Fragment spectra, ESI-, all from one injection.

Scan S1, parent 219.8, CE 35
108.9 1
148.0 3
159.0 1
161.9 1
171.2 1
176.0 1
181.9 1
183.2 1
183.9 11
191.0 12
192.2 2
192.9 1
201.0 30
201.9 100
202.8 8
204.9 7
Likely inorganic or metal-containing ion. Estimated probability 0.65. tR 3676 s.

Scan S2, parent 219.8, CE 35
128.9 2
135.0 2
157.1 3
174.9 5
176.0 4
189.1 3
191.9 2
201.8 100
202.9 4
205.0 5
Likely inorganic or metal-containing ion. Estimated probability 0.65. tR 3472 s.

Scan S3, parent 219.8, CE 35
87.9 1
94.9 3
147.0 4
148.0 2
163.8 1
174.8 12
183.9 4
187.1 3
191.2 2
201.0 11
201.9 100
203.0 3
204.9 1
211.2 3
Likely inorganic or metal-containing ion. Estimated probability 0.65. tR 3468 s.

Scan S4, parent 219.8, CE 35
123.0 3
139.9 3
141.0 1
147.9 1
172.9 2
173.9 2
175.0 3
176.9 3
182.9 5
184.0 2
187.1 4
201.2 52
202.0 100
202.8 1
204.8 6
Likely inorganic or metal-containing ion. Estimated probability 0.65. tR 3350 s.

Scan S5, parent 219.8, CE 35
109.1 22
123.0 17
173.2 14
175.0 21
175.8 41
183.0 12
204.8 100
Likely inorganic or metal-containing ion. Estimated probability 0.65. The spectrum may be mixed. tR 3647 s.

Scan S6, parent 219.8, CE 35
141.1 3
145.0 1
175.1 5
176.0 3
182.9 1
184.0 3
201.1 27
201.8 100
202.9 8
Likely inorganic or metal-containing ion. Estimated probability 0.65. tR 3499 s.

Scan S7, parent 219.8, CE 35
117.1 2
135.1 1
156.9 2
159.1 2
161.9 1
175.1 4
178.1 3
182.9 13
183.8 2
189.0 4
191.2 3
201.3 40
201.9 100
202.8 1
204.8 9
Likely inorganic or metal-containing ion. Estimated probability 0.65. tR 3590 s.

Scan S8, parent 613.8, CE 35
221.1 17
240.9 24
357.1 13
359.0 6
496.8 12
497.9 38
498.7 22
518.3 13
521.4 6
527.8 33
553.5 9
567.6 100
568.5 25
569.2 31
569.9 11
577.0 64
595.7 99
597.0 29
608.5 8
Likely inorganic or metal-containing ion. Estimated probability 0.65. tR 3453 s.

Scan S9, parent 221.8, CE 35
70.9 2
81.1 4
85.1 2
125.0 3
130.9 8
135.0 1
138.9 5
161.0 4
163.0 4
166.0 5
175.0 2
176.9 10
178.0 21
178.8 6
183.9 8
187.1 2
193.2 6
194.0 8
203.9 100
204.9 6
Likely inorganic or metal-containing ion. Estimated probability 0.65. tR 3496 s.

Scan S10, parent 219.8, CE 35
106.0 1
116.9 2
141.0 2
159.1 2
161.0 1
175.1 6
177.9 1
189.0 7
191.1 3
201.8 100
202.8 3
Likely inorganic or metal-containing ion. Estimated probability 0.65. tR 3295 s.

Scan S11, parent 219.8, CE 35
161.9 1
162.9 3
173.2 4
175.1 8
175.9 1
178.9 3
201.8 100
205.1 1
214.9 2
Likely inorganic or metal-containing ion. Estimated probability 0.65. tR 3704 s.

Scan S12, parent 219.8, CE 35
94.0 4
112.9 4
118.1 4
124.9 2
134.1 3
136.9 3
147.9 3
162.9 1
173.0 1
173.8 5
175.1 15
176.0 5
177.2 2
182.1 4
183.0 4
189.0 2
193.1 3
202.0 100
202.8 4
Likely inorganic or metal-containing ion. Estimated probability 0.65. tR 3415 s.

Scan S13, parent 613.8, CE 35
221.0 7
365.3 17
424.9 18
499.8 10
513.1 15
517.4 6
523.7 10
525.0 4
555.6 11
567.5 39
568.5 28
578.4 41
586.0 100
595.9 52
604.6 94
Likely inorganic or metal-containing ion. Estimated probability 0.65. The spectrum may be mixed. tR 3460 s.

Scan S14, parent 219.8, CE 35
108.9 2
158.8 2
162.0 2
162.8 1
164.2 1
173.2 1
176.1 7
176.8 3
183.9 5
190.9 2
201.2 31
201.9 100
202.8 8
Likely inorganic or metal-containing ion. Estimated probability 0.65. tR 3707 s.

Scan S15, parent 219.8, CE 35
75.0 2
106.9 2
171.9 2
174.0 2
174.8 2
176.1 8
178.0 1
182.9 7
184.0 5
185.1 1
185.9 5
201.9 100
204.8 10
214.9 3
Likely inorganic or metal-containing ion. Estimated probability 0.65. tR 3564 s.

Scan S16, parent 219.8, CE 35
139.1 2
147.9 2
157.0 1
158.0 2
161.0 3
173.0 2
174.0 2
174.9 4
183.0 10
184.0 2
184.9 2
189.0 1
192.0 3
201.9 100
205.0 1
Likely inorganic or metal-containing ion. Estimated probability 0.65. tR 3443 s.

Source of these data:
Listed for the study as a whole: food metagenome, blank sample
Mass spectrometer: LTQ-FT (Thermo Fisher Scientific)
Run details: food: Liquid milk; organism: food metagenome
Study: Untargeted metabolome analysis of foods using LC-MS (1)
